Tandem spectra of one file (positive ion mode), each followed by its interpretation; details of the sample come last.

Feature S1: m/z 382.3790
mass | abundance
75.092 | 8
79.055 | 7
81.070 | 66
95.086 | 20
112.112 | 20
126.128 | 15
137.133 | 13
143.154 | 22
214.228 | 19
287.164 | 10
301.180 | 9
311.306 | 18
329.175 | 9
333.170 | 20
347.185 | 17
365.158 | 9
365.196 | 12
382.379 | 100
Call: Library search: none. Tentative formulas, best first: C23H48N3O+ (61% of fragment height). Low-mass fragments fit 143.154 C8H19N2+, 137.133 C10H17+, 126.128 C8H16N+, 112.112 C7H14N+, 95.086 C7H11+, 81.070 C6H9+, 79.055 C6H7+, 75.092 C3H11N2+. It comes off at 8.2 min.

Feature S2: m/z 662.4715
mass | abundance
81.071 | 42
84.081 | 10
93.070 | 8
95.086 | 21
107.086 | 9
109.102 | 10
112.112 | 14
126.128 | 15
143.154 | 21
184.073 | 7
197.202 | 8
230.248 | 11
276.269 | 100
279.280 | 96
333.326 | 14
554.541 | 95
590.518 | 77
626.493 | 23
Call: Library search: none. No formula scored well. Low-mass fragments fit 143.154 C8H19N2+, 126.128 C8H16N+, 112.112 C7H14N+, 109.102 C8H13+, 107.086 C8H11+, 95.086 C7H11+, 93.070 C7H9+, 84.081 C5H10N+, 81.071 C6H9+. It comes off at 9.4 min.

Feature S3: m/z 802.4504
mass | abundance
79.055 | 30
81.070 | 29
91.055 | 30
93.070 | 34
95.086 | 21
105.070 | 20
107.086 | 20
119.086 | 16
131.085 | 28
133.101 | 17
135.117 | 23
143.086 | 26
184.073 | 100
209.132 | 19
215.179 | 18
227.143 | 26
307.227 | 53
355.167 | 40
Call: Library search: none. No formula scored well. Low-mass fragments fit 143.086 C11H11+, 135.117 C10H15+, 133.101 C10H13+, 131.085 C10H11+, 119.086 C9H11+, 107.086 C8H11+, 105.070 C8H9+, 95.086 C7H11+, 93.070 C7H9+, 91.055 C7H7+, 81.070 C6H9+, 79.055 C6H7+. It comes off at 10.6 min.

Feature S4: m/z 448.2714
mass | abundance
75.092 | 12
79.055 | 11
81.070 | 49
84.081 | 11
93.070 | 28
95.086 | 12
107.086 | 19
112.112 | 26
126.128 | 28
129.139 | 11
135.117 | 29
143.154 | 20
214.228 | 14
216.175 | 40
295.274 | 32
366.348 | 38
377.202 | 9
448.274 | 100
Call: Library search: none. No formula scored well. Low-mass fragments fit 143.154 C8H19N2+, 135.117 C10H15+, 129.139 C7H17N2+, 126.128 C8H16N+, 112.112 C7H14N+, 107.086 C8H11+, 95.086 C7H11+, 93.070 C7H9+, 84.081 C5H10N+, 81.070 C6H9+, 79.055 C6H7+. It comes off at 7.8 min.

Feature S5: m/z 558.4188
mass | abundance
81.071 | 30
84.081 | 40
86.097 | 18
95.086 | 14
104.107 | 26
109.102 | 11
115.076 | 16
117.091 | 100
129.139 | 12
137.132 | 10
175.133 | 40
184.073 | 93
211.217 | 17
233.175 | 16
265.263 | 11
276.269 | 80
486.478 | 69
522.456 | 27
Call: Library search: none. Tentative formulas, best first: C31H60NO5S+ (77% of fragment height). Assuming C31H60NO5S+: assigned ions: 276.269 C19H34N+, 233.175 C12H25O4+, 175.133 C9H19O3+, 137.132 C10H17+, 117.091 C6H13O2+, 115.076 C6H11O2+, 109.102 C8H13+, 104.107 C5H14NO+, 95.086 C7H11+, 86.097 C5H12N+, 84.081 C5H10N+, 81.071 C6H9+. It comes off at 8.5 min.

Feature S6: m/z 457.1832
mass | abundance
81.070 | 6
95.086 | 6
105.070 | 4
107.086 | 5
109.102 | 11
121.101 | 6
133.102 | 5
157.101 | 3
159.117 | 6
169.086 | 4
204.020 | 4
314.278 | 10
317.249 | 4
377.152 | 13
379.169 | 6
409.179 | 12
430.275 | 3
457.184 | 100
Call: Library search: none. No formula scored well. Low-mass fragments fit 159.117 C12H15+, 157.101 C12H13+, 133.102 C10H13+, 121.101 C9H13+, 109.102 C8H13+, 105.070 C8H9+, 81.070 C6H9+. It comes off at 11.2 min.

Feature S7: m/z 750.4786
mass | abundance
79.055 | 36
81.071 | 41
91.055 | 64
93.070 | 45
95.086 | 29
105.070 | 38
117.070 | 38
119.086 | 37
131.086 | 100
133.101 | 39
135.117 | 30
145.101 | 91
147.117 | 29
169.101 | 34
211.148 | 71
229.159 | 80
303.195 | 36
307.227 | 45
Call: Ion formula probably C41H68NO11+. (p = 0.62). It comes off at 10.8 min.
Assigned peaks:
- 79.055: C6H7+
- 81.071: C6H9+
- 91.055: C7H7+
- 93.070: C7H9+
- 95.086: C7H11+
- 105.070: C8H9+
- 117.070: C9H9+
- 119.086: C9H11+
- 131.086: C10H11+
- 133.101: C10H13+
- 135.117: C10H15+
- 145.101: C11H13+
- 147.117: C11H15+
- 169.101: C13H13+
- 211.148: C16H19+
- 229.159: C16H21O+
- 307.227: C19H31O3+

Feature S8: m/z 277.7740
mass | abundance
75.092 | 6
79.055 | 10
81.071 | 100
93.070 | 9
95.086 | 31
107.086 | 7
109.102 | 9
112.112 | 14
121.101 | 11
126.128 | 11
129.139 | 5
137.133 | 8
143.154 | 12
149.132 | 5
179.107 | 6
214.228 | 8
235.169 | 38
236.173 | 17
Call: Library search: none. No formula scored well. It comes off at 9.0 min.

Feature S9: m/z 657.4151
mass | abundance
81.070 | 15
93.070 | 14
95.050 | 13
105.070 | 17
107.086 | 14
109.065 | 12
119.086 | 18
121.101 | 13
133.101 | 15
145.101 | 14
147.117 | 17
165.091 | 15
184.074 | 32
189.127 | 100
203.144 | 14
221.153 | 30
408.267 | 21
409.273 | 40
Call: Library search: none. No formula scored well. Low-mass fragments fit 133.101 C10H13+, 121.101 C9H13+, 119.086 C9H11+, 109.065 C7H9O+, 107.086 C8H11+, 105.070 C8H9+, 95.050 C6H7O+, 93.070 C7H9+, 81.070 C6H9+. It comes off at 9.7 min.

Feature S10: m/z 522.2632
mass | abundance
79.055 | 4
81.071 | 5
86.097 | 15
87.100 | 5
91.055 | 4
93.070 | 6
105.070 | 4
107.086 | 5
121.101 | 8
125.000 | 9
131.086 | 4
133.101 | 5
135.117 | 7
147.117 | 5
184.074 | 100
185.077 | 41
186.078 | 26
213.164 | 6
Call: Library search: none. No formula scored well. Low-mass fragments fit 135.117 C10H15+, 133.101 C10H13+, 121.101 C9H13+, 107.086 C8H11+, 93.070 C7H9+, 86.097 C5H12N+. It comes off at 9.9 min.

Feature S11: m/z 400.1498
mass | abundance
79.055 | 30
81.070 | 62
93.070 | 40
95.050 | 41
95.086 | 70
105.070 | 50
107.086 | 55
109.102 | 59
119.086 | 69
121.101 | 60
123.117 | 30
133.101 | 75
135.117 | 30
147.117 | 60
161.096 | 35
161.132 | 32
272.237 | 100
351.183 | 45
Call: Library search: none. No formula scored well. Low-mass fragments fit 147.117 C11H15+, 135.117 C10H15+, 133.101 C10H13+, 123.117 C9H15+, 121.101 C9H13+, 119.086 C9H11+, 109.102 C8H13+, 107.086 C8H11+, 105.070 C8H9+, 95.086 C7H11+, 95.050 C6H7O+, 93.070 C7H9+, 81.070 C6H9+, 79.055 C6H7+. It comes off at 9.6 min.

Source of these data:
Source given for the study: environmental samples
MS platform: Q Exactive
Preparation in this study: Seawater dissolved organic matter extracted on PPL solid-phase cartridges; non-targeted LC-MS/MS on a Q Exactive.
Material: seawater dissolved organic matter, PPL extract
Extract: PPL solid-phase extraction
Setting: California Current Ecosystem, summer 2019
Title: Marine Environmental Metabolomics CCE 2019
